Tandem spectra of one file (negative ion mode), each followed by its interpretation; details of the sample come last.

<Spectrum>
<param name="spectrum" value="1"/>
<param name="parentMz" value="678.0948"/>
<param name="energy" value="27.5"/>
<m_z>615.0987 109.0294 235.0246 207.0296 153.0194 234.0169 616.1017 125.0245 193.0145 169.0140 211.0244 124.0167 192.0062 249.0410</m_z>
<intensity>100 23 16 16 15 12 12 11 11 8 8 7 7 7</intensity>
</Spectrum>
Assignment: Formula candidates: C20H30N3O19P2- (100% of fragment height). The first would be C20H31N3O19P2 as [M-H]-. If C20H30N3O19P2-: fragment formulas: 234.0169 C7H9NO6P-, 211.0244 C9H7O6-, 192.0062 C5H7NO5P-, 169.0140 C7H5O5-, 153.0194 C7H5O4-, 125.0245 C6H5O3-, 124.0167 C2H7NO3P-, 109.0294 C6H5O2-. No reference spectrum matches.

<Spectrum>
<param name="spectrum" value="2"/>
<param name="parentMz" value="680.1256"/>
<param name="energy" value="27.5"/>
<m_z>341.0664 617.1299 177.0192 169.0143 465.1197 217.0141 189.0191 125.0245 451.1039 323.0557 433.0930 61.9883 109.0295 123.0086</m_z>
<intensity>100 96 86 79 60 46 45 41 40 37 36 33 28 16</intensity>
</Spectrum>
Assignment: Formula candidates: C32H26NO16- (100% of fragment height). If C32H26NO16-: assigned ions: 465.1197 C25H21O9-, 451.1039 C24H19O9-, 433.0930 C24H17O8-, 341.0664 C18H13O7-, 323.0557 C18H11O6-, 177.0192 C9H5O4-, 169.0143 C7H5O5-, 125.0245 C6H5O3-, 109.0295 C6H5O2-. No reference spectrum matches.

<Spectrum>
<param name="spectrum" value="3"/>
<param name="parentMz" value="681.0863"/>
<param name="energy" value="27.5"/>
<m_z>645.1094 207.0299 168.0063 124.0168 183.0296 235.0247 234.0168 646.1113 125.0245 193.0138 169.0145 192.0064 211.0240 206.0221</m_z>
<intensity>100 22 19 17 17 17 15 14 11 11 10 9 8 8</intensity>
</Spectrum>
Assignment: Mass differences fit HCl to 645.1094. Small ions: 125.0245 C6H5O3-. Formula: undetermined. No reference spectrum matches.

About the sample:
Study organism: Bergenia purpurascens
Instrument: Q Exactive
Project: Reference metabolome of Bergenia purpurascens, several tissues, redundant spectra removed
